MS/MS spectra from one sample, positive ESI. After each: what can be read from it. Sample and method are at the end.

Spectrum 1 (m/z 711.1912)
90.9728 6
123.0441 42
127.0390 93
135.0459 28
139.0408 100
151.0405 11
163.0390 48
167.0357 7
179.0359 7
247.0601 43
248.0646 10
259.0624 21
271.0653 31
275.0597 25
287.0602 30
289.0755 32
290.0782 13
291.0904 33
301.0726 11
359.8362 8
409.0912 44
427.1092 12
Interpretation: C35H35O16+; most likely C35H34O16 as [M+H]+. No structure assigned. Confidence 0.96. Observed at 1.5 min.
Candidates for C35H34O16 [M+H]+, with the chance of each: Oc1cc(O)c2c(c1)OC(c1ccc(O)c(O)c1)C(OC1OCC(O)C(O)C1O)C2c1c(O)cc(O)c2c1OC(c1ccc(O)c(O)c1)C(O)C2 (in silico), p=0.16 | Oc1cc(O)c2c(c1)OC(c1ccc(O)c(O)c1)C(O)C2c1c(OC2OCC(O)C(O)C2O)cc(O)c2c1OC(c1ccc(O)c(O)c1)C(O)C2, p=0.06 | something else, p=0.78
Fragment ions: 123.0441: C7H7O2+ | 127.0390: C6H7O3+ | 163.0390: C9H7O3+ | 247.0601: C13H11O5+ | 271.0653: C8H15O10+ | 287.0602: C8H15O11+ | 409.0912: C22H17O8+ | 427.1092: C15H23O14+

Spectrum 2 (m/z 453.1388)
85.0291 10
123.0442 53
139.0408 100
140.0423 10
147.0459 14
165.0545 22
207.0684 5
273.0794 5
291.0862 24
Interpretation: Best ion formula, uncertain: C21H25O11+. This spectrum alone may not be enough to confirm it. Much of the strong signal is not assigned to this ion. Observed at 1.5 min.

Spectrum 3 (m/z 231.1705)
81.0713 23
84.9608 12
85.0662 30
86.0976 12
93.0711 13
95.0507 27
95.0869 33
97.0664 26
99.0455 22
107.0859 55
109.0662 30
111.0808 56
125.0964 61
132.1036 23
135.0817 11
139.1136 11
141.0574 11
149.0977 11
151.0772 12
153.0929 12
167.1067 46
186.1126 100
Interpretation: Ion formula C11H23N2O3+; adduct and structure open. A better scan would help confirm this. Observed at 1.5 min.

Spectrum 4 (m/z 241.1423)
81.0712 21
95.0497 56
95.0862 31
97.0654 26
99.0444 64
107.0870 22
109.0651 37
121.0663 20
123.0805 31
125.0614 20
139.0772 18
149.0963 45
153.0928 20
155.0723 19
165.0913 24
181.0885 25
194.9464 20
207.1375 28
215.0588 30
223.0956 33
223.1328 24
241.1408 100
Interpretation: Mass differences fit H2O to 223.1328. Candidate ion formulas, none certain: C13H21O4+ (score 0.75, explains 56%). If right, neutral C13H20O4, [M+H]+. Under C13H21O4+: fragment formulas: 223.1328 C13H19O3+, 165.0913 C10H13O2+, 149.0963 C10H13O+, 123.0805 C8H11O+, 109.0651 C7H9O+, 99.0444 C5H7O2+, 97.0654 C6H9O+, 95.0862 C7H11+, 95.0497 C6H7O+. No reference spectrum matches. Observed at 1.5 min.

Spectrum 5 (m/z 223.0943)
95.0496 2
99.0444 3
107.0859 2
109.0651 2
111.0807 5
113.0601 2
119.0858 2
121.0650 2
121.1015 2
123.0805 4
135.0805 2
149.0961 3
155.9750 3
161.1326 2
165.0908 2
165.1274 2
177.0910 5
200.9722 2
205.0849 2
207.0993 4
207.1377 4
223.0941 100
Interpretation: Best ion formula, uncertain: C10H16NaO4+. Observed at 1.5 min.

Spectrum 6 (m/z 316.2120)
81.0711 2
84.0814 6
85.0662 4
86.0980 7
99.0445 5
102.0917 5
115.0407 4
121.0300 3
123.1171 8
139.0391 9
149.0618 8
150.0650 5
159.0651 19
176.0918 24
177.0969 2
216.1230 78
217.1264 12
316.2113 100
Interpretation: C16H30NO5+; most likely C16H29NO5 as [M+H]+. No structure assigned. Confidence 0.71. Observed at 1.5 min.
Candidates for C16H29NO5 [M+H]+, with the chance of each: COC(=O)CCC(=O)OCCN1C(C)(C)CC(O)CC1(C)C, p=0.42 | something else, p=0.58
Fragment ions: 84.0814: C5H10N+ | 99.0445: C5H7O2+ | 102.0917: C5H12NO+ | 123.1171: C9H15+ (loss of C7H15NO5) | 139.0391: C7H7O3+ (loss of C9H23NO2) | 159.0651: C7H11O4+ (loss of C9H19NO) | 176.0918: C7H14NO4+ (loss of C9H16O) | 216.1230: C10H18NO4+ (loss of C6H12O) | 316.2113: C16H30NO5+ (precursor)

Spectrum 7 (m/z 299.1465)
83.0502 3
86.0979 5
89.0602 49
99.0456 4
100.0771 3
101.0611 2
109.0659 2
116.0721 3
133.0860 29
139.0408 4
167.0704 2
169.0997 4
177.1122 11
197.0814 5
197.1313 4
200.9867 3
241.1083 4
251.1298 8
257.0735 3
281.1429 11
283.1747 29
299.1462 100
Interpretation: Fragments with one fitting formula: 133.0860 C6H13O3+, 89.0602 C4H9O2+. Commonly read as 133.0860 (polyethylene glycol unit), 89.0602 (polyethylene glycol unit), though other structures fit. No confident formula. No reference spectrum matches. Observed at 1.5 min.

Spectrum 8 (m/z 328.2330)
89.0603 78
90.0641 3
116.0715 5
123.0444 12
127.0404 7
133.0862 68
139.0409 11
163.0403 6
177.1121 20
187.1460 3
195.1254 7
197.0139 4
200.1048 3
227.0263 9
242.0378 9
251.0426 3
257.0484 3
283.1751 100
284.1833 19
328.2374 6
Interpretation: Tentatively CCOCCOCCOCCOCCOCCOCCO (C14H30O7, [M+NH4]+). Confidence 0.59. Observed at 1.5 min.
Candidates for C14H30O7 [M+NH4]+, with the chance of each: CCOCCOCCOCCOCCOCCOCCO, p=0.59 | something else, p=0.41
Fragment ions: 89.0603: C4H9O2+ | 123.0444: C7H7O2+ | 133.0862: C6H13O3+ (loss of C8H21NO4) | 177.1121: C8H17O4+ (loss of C6H17NO3) | 283.1751: C12H27O7+ (loss of C2H7N) | 328.2374: C14H34NO7+ (precursor)

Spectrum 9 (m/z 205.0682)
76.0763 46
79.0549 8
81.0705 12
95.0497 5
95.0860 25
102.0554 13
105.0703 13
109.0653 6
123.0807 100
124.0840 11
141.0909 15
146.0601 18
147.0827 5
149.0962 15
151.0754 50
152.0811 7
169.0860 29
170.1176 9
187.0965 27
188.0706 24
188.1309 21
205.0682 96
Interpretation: Fragments with one fitting formula: 105.0703 C8H9+, 102.0554 C4H8NO2+, 95.0497 C6H7O+, 81.0705 C6H9+, 79.0549 C6H7+. No confident formula. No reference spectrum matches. Observed at 1.6 min.

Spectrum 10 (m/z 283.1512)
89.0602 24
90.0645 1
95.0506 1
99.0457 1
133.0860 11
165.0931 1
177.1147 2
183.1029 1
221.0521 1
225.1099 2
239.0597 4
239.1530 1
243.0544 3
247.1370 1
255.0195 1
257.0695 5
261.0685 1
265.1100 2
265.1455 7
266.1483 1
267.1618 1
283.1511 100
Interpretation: Best ion formula, uncertain: C13H24NaO5+. A better scan would help confirm this. Confidence 0.74. Observed at 1.6 min.
Fragment ions: 89.0602: C4H9O2+ (loss of C9H15NaO3) | 133.0860: C6H13O3+ (loss of C7H11NaO2) | 225.1099: C10H18NaO4+ (loss of C3H6O) | 283.1511: C13H24NaO5+ (precursor)

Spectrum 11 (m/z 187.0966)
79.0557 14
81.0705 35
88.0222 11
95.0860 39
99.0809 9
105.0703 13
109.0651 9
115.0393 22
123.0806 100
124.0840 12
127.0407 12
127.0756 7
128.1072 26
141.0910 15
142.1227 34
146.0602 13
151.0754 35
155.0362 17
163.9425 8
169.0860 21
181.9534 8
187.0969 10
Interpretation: C9H15O4+; most likely C9H14O4 as [M+H]+. No structure assigned. Confidence 0.78. Observed at 1.6 min.
Fragment ions: 81.0705: C6H9+ (loss of C3H6O4) | 95.0860: C7H11+ (loss of C2H4O4) | 99.0809: C6H11O+ (loss of C3H4O3) | 105.0703: C8H9+ (loss of CH6O4) | 109.0651: C7H9O+ (loss of C2H6O3) | 115.0393: C5H7O3+ (loss of C4H8O) | 123.0806: C8H11O+ (loss of CH2O2 + H2O) | 127.0756: C7H11O2+ (loss of C2H4O2) | 141.0910: C8H13O2+ (loss of CH2O2) | 151.0754: C9H11O2+ (loss of 2 H2O) | 169.0860: C9H13O3+ (loss of H2O) | 187.0969: C9H15O4+ (precursor)

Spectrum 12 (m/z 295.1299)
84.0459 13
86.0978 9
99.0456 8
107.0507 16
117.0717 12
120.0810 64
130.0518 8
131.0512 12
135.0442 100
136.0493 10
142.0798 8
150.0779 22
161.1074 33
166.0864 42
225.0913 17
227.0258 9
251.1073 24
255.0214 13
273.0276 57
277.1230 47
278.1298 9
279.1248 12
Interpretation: Fragments with one fitting formula: 161.1074 C10H13N2+, 150.0779 C6H8N5+, 120.0810 C8H10N+. Commonly read as 120.0810 (phenylalanine immonium), though other structures fit. No confident formula. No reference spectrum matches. Observed at 1.7 min.

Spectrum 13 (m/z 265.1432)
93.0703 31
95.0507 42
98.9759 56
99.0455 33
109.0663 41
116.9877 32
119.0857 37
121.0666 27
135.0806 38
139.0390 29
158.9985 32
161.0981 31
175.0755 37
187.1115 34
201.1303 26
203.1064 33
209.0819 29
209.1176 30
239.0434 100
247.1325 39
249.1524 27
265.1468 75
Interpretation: Mass differences fit H2O to 247.1325, C4H8 to 209.0819, C6H10O4 to 119.0857. Fragments with one fitting formula: 139.0390 C7H7O3+, 135.0806 C9H11O+, 119.0857 C9H11+, 93.0703 C7H9+. No confident formula. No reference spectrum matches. Observed at 1.7 min.

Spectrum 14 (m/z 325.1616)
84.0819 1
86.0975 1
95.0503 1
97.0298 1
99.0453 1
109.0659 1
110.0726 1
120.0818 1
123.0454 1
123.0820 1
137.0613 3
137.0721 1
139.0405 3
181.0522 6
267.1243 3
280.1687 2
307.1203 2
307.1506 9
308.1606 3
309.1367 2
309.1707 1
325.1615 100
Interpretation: C15H26NaO6+; most likely C15H26O6 as [M+Na]+. No structure assigned. Observed at 1.7 min.

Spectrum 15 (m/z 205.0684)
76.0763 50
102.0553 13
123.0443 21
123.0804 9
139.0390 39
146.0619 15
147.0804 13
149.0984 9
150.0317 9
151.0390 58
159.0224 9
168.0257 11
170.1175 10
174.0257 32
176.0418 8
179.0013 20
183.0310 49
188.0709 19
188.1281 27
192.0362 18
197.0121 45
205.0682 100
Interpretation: Mass differences fit CH5N to 174.0257. Fragments with one fitting formula: 102.0553 C4H8NO2+. No confident formula. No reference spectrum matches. Observed at 1.7 min.

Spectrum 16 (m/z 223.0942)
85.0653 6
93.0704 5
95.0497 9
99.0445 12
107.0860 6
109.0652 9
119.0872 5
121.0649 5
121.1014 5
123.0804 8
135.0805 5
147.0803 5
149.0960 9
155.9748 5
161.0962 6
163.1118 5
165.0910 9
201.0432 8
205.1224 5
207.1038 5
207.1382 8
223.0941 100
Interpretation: C10H16NaO4+; most likely C10H16O4 as [M+Na]+. No structure assigned. Confidence 0.86. Observed at 1.7 min.
Fragment ions: 85.0653: C5H9O+ (loss of C5H7NaO3) | 93.0704: C7H9+ (loss of C3H7NaO4) | 95.0497: C6H7O+ (loss of C4H9NaO3) | 99.0445: C5H7O2+ (loss of C5H9NaO2) | 107.0860: C8H11+ (loss of C2H5NaO4) | 109.0652: C7H9O+ (loss of C3H7NaO3) | 121.0649: C8H9O+ (loss of C2H7NaO3) | 121.1014: C9H13+ (loss of CH3NaO4) | 123.0804: C8H11O+ (loss of C2H5NaO3) | 135.0805: C9H11O+ (loss of CH5NaO3) | 147.0803: C10H11O+ (loss of H5NaO3) | 149.0960: C10H13O+ (loss of H3NaO3) | 165.0910: C10H13O2+ (loss of H3NaO2) | 223.0941: C10H16NaO4+ (precursor)

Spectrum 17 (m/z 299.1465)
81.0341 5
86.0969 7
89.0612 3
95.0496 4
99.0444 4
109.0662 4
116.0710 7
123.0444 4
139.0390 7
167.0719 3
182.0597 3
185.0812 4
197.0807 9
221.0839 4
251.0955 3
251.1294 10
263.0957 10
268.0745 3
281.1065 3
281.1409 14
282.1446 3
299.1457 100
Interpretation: Fragments with one fitting formula: 116.0710 C5H10NO2+, 99.0444 C5H7O2+, 95.0496 C6H7O+, 86.0969 C5H12N+, 81.0341 C5H5O+. Commonly read as 86.0969 (leucine or isoleucine immonium), though other structures fit. No confident formula. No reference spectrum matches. Observed at 1.7 min.

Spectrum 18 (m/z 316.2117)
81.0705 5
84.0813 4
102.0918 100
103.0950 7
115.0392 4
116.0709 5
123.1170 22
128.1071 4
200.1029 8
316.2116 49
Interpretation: C16H30NO5+; most likely C16H29NO5 as [M+H]+. No structure assigned. Confidence 0.84. Observed at 1.7 min.
Candidates for C16H29NO5 [M+H]+, with the chance of each: COC(=O)CCC(=O)OCCN1C(C)(C)CC(O)CC1(C)C, p=0.13 | something else, p=0.87
Fragment ions: 81.0705: C6H9+ | 102.0918: C5H12NO+ | 116.0709: C5H10NO2+ | 123.1170: C9H15+ (loss of C7H15NO5) | 316.2116: C16H30NO5+ (precursor)

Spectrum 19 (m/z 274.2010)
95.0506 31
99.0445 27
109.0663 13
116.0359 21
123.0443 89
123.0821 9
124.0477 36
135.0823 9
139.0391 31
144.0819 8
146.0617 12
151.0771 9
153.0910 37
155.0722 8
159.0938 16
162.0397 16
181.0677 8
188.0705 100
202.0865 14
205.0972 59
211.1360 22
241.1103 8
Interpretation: Best ion formula, uncertain: C14H28NO4+. A better scan would help confirm this. Much of the strong signal is not assigned to this ion. Observed at 1.8 min.

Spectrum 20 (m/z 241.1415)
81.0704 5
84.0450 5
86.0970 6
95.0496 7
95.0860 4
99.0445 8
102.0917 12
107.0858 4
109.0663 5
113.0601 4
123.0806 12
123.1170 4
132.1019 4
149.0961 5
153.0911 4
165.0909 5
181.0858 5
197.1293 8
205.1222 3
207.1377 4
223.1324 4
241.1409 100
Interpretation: Mass differences fit H2O to 223.1324. Fragments with one fitting formula: 149.0961 C10H13O+, 132.1019 C6H14NO2+, 102.0917 C5H12NO+, 86.0970 C5H12N+. Commonly read as 86.0970 (leucine or isoleucine immonium), though other structures fit. No confident formula. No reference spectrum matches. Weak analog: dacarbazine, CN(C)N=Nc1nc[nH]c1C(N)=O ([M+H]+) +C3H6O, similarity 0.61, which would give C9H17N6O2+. Observed at 1.9 min.

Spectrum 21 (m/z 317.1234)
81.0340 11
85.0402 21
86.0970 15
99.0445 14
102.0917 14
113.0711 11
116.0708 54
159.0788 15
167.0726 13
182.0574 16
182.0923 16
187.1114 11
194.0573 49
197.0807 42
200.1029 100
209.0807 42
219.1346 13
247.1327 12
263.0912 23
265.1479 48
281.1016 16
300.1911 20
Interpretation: Mass differences fit 3 H2O to 263.0912. Fragments with one fitting formula: 116.0708 C5H10NO2+, 113.0711 C5H9N2O+, 102.0917 C5H12NO+, 99.0445 C5H7O2+, 86.0970 C5H12N+, 85.0402 C3H5N2O+, 81.0340 C5H5O+. Commonly read as 86.0970 (leucine or isoleucine immonium), though other structures fit. No confident formula. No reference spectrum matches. Observed at 1.9 min.

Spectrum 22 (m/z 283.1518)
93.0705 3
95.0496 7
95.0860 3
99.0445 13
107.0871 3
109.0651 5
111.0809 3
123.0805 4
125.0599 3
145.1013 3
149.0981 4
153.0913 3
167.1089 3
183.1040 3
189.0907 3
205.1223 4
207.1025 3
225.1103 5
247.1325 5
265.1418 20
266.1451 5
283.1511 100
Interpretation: C13H24NaO5+; most likely C13H24O5 as [M+Na]+. No structure assigned. A better scan would help confirm this. Confidence 0.74. Observed at 1.9 min.
Fragment ions: 93.0705: C7H9+ (loss of C6H15NaO5) | 95.0496: C6H7O+ (loss of C7H17NaO4) | 95.0860: C7H11+ (loss of C6H13NaO5) | 99.0445: C5H7O2+ (loss of C8H17NaO3) | 109.0651: C7H9O+ (loss of C6H15NaO4) | 111.0809: C7H11O+ (loss of C6H13NaO4) | 123.0805: C8H11O+ (loss of C5H13NaO4) | 125.0599: C7H9O2+ (loss of C6H15NaO3) | 145.1013: C11H13+ (loss of C2H11NaO5) | 153.0913: C9H13O2+ (loss of C4H11NaO3) | 205.1223: C13H17O2+ (loss of H7NaO3) | 225.1103: C10H18NaO4+ (loss of C3H6O) | 265.1418: C13H22NaO4+ (loss of H2O) | 283.1511: C13H24NaO5+ (precursor)

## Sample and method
Organism or sample type: Homo sapiens
Mass spectrometer: Q Exactive
Preparation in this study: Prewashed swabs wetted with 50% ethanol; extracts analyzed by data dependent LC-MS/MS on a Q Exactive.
Material: skin and surface swab
Extract: 50% ethanol swab
Project: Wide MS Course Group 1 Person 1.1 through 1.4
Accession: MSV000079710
